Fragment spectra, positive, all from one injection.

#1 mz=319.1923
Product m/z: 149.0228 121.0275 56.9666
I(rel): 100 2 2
label: [C8H5O3+] - -
Ion formula probably C19H27O4+. Likely class: Benzene and substituted derivatives. Retention 1.9 min.

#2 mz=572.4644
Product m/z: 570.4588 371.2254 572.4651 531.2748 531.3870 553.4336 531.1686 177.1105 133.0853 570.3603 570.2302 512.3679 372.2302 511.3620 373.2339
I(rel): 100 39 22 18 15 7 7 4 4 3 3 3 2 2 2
Ion C29H64NO9+, likely [M+NH4]+ of C29H60O9; structure open. The selected precursor is its M+2 isotope peak. Retention 2.0 min.

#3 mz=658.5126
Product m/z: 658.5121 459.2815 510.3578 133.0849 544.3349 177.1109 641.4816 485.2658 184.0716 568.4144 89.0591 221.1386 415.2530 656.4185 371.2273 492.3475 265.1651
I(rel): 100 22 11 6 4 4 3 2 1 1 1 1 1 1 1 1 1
label: [C33H72NO11+ (precursor)] [C20H43O11+] - [C6H13O3+] - [C8H17O4+] [C33H69O11+] - - - [C4H9O2+] [C10H21O5+] [C18H39O10+] - - - -
Ion formula probably C33H72NO11+. This scan alone may not settle the call. Retention 1.8 min.
Candidates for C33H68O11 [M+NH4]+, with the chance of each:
- CCCCCCCCCCCC(C)OCCOCCOCCOCCOCCOCCOCCOCCOCCOCCO, p=0.18
- C13-Alcohol-10-ethoxylate, CCCCCCCCCCCCCOCCOCCOCCOCCOCCOCCOCCOCCOCCOCCO, p=0.07
- not listed, p=0.75

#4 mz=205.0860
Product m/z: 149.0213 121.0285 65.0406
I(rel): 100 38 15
Composition C12H13O3+; not identified further. Much of the strong signal is not assigned to this ion. Retention 2.0 min.

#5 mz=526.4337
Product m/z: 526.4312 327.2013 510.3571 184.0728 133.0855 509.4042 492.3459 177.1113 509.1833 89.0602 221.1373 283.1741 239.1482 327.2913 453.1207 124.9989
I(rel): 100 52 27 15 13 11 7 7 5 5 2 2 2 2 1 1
label: [C27H60NO8+ (precursor)] [C14H31O8+] - [C9H12O4+•] - [C27H57O8+] - - - - - - - - - -
Ion C27H60NO8+, likely [M+NH4]+ of C27H56O8; structure open. Likely class: Organooxygen compounds. Retention 2.0 min.

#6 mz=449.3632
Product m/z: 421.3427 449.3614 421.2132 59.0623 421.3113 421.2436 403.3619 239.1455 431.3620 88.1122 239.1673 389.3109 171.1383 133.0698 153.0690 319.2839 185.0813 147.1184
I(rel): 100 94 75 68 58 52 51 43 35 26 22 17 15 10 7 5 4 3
Ion formula probably C28H49O4+. This ion alone may not settle the call. Much of the strong signal is not assigned to this ion. Retention 2.1 min.

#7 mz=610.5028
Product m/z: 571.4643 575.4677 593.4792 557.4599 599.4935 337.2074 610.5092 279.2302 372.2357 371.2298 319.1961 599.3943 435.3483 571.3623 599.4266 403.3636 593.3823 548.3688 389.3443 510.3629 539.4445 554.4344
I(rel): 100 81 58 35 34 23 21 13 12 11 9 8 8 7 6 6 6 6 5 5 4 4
Ion formula probably C36H68NO6+. Retention 2.0 min.

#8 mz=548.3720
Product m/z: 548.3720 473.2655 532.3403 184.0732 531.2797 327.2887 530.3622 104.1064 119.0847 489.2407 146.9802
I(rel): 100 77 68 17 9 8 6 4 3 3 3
label: [C28H55NO7P+ (precursor)] - [C27H51NO7P+] [C5H15NO4P+] - [C20H39O3+] [C28H53NO6P+] [C5H14NO+] - - -
Ion formula probably C28H55NO7P+. Likely class: Glycerophospholipids. Retention 1.9 min.

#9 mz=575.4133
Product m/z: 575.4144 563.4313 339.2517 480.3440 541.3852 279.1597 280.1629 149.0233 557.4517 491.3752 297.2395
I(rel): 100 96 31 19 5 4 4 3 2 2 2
Composition C29H60NaO9+; not identified further. This ion alone may not settle the call. Retention 1.9 min.

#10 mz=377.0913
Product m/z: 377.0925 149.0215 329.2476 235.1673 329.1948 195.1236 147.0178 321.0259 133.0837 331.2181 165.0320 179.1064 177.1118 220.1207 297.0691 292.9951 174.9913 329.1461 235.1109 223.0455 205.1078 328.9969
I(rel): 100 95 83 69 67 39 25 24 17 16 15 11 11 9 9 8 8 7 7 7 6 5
Precursor loses C4H8 to 321.0259. Formula: undetermined. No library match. Retention 2.1 min.

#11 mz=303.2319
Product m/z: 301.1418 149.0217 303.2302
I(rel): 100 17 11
Ion formula probably C20H31O2+. Much of the strong signal is not assigned to this ion. Retention 2.0 min.

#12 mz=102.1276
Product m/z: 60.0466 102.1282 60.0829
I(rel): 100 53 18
Ion formula probably C6H16N+. Much of the strong signal is not assigned to this ion. Retention 2.1 min.

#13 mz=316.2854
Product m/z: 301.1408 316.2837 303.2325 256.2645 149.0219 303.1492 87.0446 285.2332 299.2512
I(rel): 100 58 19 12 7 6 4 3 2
Ion formula probably C18H38NO3+. Much of the strong signal is not assigned to this ion. Retention 2.0 min.

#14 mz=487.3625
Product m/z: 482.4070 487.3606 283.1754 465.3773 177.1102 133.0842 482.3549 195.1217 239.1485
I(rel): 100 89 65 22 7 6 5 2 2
Ion formula probably C25H52NaO7+. Retention 2.0 min.

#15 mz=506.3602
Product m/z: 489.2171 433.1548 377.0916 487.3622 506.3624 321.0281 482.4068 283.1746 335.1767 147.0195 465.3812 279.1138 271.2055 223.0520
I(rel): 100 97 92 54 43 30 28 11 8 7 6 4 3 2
Ion formula probably C26H53NO6P+. Much of the strong signal is not assigned to this ion. Retention 2.0 min.

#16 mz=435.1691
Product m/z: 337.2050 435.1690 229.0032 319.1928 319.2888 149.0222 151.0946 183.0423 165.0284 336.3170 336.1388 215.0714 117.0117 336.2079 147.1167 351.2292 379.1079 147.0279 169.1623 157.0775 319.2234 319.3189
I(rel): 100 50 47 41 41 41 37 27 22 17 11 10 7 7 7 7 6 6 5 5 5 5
Ion formula probably C19H33O7P2+. This scan alone may not settle the call. Retention 1.9 min.

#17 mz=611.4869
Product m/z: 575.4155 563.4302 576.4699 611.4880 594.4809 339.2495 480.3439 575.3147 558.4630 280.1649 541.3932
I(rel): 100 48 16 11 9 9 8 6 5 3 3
Ion formula probably C31H67N2O9+. This ion alone may not settle the call. Much of the strong signal is not assigned to this ion. Retention 1.9 min.

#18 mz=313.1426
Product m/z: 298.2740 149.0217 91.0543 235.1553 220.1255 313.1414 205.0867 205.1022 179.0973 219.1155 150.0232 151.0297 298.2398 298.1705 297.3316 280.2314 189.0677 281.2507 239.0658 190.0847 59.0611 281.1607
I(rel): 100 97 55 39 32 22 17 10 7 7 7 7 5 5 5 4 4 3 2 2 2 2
Ion formula probably C19H21O4+. Much of the strong signal is not assigned to this ion. Retention 1.9 min.

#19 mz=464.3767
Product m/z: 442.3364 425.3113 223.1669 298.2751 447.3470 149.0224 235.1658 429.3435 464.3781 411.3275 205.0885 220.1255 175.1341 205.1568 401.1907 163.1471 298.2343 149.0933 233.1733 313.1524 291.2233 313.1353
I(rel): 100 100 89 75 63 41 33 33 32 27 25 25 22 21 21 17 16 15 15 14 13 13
Precursor loses NH3 to 447.3470. Low-mass fragments fit 163.1471 C12H19+. Formula: undetermined. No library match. Retention 1.9 min.

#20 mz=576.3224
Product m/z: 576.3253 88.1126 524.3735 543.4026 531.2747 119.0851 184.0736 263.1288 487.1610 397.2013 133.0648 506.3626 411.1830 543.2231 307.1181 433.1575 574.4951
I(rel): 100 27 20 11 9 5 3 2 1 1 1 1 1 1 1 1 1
Low-mass fragments fit 119.0851 C9H11+, 88.1126 C5H14N+. Formula: undetermined. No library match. Retention 2.1 min.

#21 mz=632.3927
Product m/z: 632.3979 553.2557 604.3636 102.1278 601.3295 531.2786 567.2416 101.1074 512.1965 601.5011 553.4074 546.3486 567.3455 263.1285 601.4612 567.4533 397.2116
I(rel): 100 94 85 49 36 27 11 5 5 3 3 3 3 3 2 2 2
Low-mass fragments fit 102.1278 C6H16N+, 101.1074 C5H13N2+. Formula: undetermined. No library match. Retention 2.1 min.

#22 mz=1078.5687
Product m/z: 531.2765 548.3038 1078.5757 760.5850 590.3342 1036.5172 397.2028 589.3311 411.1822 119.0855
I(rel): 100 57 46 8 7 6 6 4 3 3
Ion formula probably C66H80NO12+. This ion alone may not settle the call. Much of the strong signal is not assigned to this ion. Retention 2.1 min.

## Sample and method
Run details: method: QTOF positive mode; run type: pooled QC
Study: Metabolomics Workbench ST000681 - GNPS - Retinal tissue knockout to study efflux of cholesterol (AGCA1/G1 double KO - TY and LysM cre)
